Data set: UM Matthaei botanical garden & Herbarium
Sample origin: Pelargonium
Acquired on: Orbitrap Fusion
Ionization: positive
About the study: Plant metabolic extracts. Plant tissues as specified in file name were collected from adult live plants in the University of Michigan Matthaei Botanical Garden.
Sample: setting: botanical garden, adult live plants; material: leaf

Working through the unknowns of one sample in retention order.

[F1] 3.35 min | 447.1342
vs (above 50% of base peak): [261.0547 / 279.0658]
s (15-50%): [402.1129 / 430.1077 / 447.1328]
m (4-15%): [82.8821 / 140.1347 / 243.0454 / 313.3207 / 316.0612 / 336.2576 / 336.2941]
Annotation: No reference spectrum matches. Tentative formulas, best first: C28H19N2O4+, score 0.55; C22H25Cl2N4O2+, score 0.25; C20H23N4O6S+, score 0.09. Under C28H19N2O4+: fragment formulas: 430.1077 C28H16NO4+, 402.1129 C27H16NO3+, 316.0612 C19H10NO4+, 279.0658 C17H11O4+, 261.0547 C17H9O3+. Mass differences fit NH3 to 430.1077, CH3NO to 402.1129.

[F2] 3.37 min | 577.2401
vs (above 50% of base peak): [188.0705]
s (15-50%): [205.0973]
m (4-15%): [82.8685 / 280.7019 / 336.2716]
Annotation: Ion C28H37N2O11+, likely [M+H]+ of C28H36N2O11; structure open. A better scan would help confirm this. (p = 0.76).
Annotated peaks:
  188.0705 = C11H10NO2+
  205.0973 = C11H13N2O2+

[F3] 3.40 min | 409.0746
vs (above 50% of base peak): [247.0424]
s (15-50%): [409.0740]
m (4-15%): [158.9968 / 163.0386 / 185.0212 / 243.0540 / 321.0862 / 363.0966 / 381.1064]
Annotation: [M+Na]+ of C16H18O11; best candidate, uncertain: O-Feruloylgalactaric acid, COc1cc(C=CC(=O)OC(C(=O)O)C(O)C(O)C(O)C(=O)O)ccc1O. A better scan would help confirm this. (p = 0.60).
Annotated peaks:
  163.0386 = C9H7O3+
  185.0212 = C9H6NaO3+
  247.0424 = C7H12NaO8+
  409.0740 = C16H18NaO11+ precursor
Possible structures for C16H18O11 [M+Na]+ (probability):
  O-Feruloylgalactaric acid, COc1cc(C=CC(=O)OC(C(=O)O)C(O)C(O)C(O)C(=O)O)ccc1O 0.60
  something else 0.40

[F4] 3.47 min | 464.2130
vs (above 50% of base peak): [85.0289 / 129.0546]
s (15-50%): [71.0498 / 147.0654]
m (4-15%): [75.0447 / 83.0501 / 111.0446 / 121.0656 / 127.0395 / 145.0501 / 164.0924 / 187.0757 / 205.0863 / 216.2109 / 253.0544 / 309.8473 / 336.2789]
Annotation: Tentatively CC1OC(OCC2OC(OCCc3ccc(O)cc3)C(O)C(O)C2O)C(O)C(O)C1O or a related isomer (C20H30O11, [M+NH4]+). Likely class: Organooxygen compounds. (p = 0.51).
Annotated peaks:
  71.0498 = C4H7O+
  75.0447 = C3H7O2+
  83.0501 = C5H7O+
  85.0289 = C4H5O2+
  111.0446 = C6H7O2+
  121.0656 = C8H9O+
  127.0395 = C6H7O3+
  129.0546 = C6H9O3+
  145.0501 = C6H9O4+
  147.0654 = C6H11O4+
  164.0924 = C6H14NO4+
  187.0757 = C12H11O2+
  205.0863 = C12H13O3+
Possible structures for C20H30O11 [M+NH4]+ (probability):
  crosatoside B, CC1OC(OC2C(OCCc3ccc(O)cc3)OC(CO)C(O)C2O)C(O)C(O)C1O 0.08
  CC1OC(OCC2OC(Oc3ccc(CCO)cc3)C(O)C(O)C2O)C(O)C(O)C1O 0.07
  CC1OC(OCC2OC(OCCc3ccc(O)cc3)C(O)C(O)C2O)C(O)C(O)C1O 0.05
  something else 0.80

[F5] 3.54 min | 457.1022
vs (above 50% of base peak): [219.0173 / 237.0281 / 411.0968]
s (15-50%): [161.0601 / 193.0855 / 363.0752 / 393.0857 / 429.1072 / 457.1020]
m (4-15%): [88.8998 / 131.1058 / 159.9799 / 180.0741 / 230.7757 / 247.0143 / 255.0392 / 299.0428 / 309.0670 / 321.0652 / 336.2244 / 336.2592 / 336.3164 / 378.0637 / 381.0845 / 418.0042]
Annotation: Reads as metal adduct ion. (p = 0.77)

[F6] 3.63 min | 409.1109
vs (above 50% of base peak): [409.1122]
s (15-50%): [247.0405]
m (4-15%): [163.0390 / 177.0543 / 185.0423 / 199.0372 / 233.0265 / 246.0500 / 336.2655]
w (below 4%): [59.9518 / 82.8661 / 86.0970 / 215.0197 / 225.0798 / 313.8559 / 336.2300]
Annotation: Ion formula C17H22NaO10+; adduct and structure open. A better scan would help confirm this. (p = 0.92).
Annotated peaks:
  163.0390 = C9H7O3+
  177.0543 = C10H9O3+
  185.0423 = C6H10NaO5+
  199.0372 = C10H8NaO3+
  215.0197 = C8H7O7+
  233.0265 = C6H10NaO8+
  246.0500 = C11H11NaO5+•
  409.1122 = C17H22NaO10+ precursor
Possible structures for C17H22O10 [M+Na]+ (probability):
  Sinapic acid O-glucoside, COc1cc(C=CC(=O)O)cc(OC)c1OC1OC(CO)C(O)C(O)C1O 0.09
  COC(=O)CCc1cc2c(cc1OC1OC(CO)C(O)C(O)C1O)OCO2 0.04
  Sinapoylhexoside, COc1cc(C=CC(=O)OC2OC(CO)C(O)C(O)C2O)cc(OC)c1O 0.03
  something else 0.84

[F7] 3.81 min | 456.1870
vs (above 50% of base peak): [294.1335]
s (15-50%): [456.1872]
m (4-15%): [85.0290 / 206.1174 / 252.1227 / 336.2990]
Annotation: Ion C21H30NO10+, likely [M+H]+ of C21H29NO10; structure open. (p = 0.77).
Annotated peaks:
  85.0290 = C4H5O2+
  206.1174 = C12H16NO2+
  252.1227 = C13H18NO4+
  294.1335 = C15H20NO5+
  456.1872 = C21H30NO10+ precursor

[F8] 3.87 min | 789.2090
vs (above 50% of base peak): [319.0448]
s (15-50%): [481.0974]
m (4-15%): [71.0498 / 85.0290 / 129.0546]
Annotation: Tentatively CC1OC(Oc2c(-c3cc(O)c(O)c(O)c3)oc3cc(O)cc(O)c3c2=O)C(OC2OC(CO)C(O)C(OC3OC(CO)C(O)C(O)C3O)C2O)C(O)C1O or a related isomer (C33H40O22, [M+H]+). Likely class: Flavonoids. (p = 0.53).
Annotated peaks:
  71.0498 = C4H7O+
  85.0290 = C4H5O2+
  129.0546 = C6H9O3+
  319.0448 = C15H11O8+
  481.0974 = C21H21O13+

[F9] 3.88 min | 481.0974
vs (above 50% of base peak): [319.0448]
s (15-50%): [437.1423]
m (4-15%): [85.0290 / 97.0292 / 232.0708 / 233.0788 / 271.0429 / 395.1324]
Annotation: Ion C21H21O13+, likely [M+H]+ of C21H20O13; structure open. Likely class: Flavonoids. (p = 0.87).
Annotated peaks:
  85.0290 = C4H5O2+
  97.0292 = C5H5O2+
  319.0448 = C15H11O8+
Possible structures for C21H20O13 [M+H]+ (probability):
  Myricetin-3-O-galactoside, O=c1c(OC2OC(CO)C(O)C(O)C2O)c(-c2cc(O)c(O)c(O)c2)oc2cc(O)cc(O)c12 0.13
  Cannabiscitrin, O=c1c(O)c(-c2cc(O)c(O)c(OC3OC(CO)C(O)C(O)C3O)c2)oc2cc(O)cc(O)c12 0.07
  Quercetagitrin, O=c1c(O)c(-c2ccc(O)c(O)c2)oc2cc(OC3OC(CO)C(O)C(O)C3O)c(O)c(O)c12 0.05
  something else 0.75

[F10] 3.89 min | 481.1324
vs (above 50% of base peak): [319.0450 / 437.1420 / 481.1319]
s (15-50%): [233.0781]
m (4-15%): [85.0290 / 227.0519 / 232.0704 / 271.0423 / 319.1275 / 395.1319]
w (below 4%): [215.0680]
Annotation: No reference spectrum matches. No confident formula. Mass differences fit CO2 to 437.1420, C3H2O3 to 395.1319. Small ions: 85.0290 C4H5O2+.

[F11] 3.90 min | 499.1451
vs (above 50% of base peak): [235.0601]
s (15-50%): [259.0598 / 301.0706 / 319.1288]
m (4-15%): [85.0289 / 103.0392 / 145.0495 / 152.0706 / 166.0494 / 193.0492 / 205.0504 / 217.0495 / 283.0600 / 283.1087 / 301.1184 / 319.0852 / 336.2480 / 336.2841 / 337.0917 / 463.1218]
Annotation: Ion C22H27O13+, likely [M+H]+ of C22H26O13; structure open. (p = 0.83).
Annotated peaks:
  85.0289 = C4H5O2+
  103.0392 = C4H7O3+
  145.0495 = C6H9O4+
  193.0492 = C10H9O4+
  205.0504 = C11H9O4+
  217.0495 = C12H9O4+
  235.0601 = C12H11O5+
  259.0598 = C14H11O5+
  301.0706 = C16H13O6+
  337.0917 = C16H17O8+

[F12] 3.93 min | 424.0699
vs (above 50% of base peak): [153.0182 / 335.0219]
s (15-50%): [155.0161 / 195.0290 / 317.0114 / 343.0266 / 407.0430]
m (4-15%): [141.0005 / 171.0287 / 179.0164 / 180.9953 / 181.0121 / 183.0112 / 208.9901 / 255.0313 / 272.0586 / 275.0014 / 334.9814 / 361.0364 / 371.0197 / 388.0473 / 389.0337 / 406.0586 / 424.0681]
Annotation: Ion formula probably C18H18NO9S+. A better scan would help confirm this. (p = 0.89).
Annotated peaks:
  141.0005 = C6H5O2S+
  153.0182 = C7H5O4+
  155.0161 = C7H7O2S+
  171.0287 = C7H7O5+
  179.0164 = C9H7O2S+
  180.9953 = C8H5O3S+
  183.0112 = C8H7O3S+
  195.0290 = C9H7O5+
  208.9901 = C9H5O4S+
  272.0586 = C11H14NO5S+
  275.0014 = C13H7O5S+
  317.0114 = C15H9O6S+
  335.0219 = C15H11O7S+ (loss of C3H7NO2)
  343.0266 = C17H11O6S+ (loss of CH7NO3)
  389.0337 = C18H13O8S+ (loss of H2O + NH3)
  406.0586 = C18H16NO8S+ (loss of H2O)
  407.0430 = C18H15O9S+ (loss of NH3)
  424.0681 = C18H18NO9S+ precursor

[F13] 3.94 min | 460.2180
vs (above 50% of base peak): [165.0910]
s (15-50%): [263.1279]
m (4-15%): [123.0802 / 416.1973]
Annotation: Ion formula probably C21H34NO10+. (p = 0.66).
Annotated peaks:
  123.0802 = C8H11O+
  165.0910 = C10H13O2+
  263.1279 = C15H19O4+

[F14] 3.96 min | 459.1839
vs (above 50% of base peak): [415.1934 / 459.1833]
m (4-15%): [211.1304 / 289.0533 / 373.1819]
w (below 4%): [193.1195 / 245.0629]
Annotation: Ion C19H32NaO11+, likely [M+Na]+ of C19H32O11; structure open. (p = 0.87).
Annotated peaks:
  193.1195 = C10H18NaO2+
  211.1304 = C10H20NaO3+
  245.0629 = C8H14NaO7+
  289.0533 = C9H14NaO9+
  415.1934 = C18H32NaO9+ (loss of CO2)
  459.1833 = C19H32NaO11+ precursor

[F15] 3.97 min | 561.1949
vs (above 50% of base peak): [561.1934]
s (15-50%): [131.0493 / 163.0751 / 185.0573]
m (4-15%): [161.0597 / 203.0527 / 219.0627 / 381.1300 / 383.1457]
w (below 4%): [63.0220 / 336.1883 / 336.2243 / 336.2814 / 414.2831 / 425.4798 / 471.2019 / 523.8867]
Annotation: Tentatively COc1cc(C(O)C(CO)Oc2ccc(C=CCOC3OC(CO)C(O)C(O)C3O)cc2OC)ccc1O or a related isomer (C26H34O12, [M+Na]+). (p = 0.51).
Annotated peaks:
  131.0493 = C9H7O+
  161.0597 = C10H9O2+
  163.0751 = C10H11O2+
  185.0573 = C10H10NaO2+
  203.0527 = C6H12NaO6+
  219.0627 = C10H12NaO4+
  381.1300 = C20H22NaO6+
  383.1457 = C20H24NaO6+
  561.1934 = C26H34NaO12+ precursor
Possible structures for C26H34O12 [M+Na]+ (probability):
  COc1cc(C(O)C(CO)Oc2ccc(C=CCOC3OC(CO)C(O)C(O)C3O)cc2OC)ccc1O 0.14
  COc1cc(C(OC2OC(CO)C(O)C(O)C2O)C(CO)Oc2ccc(C=CCO)cc2OC)ccc1O 0.05
  something else 0.81

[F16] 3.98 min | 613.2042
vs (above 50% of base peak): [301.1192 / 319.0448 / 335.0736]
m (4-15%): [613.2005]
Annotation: Ion formula probably C28H35O15+. What was isolated is the M+2 isotope of that ion.
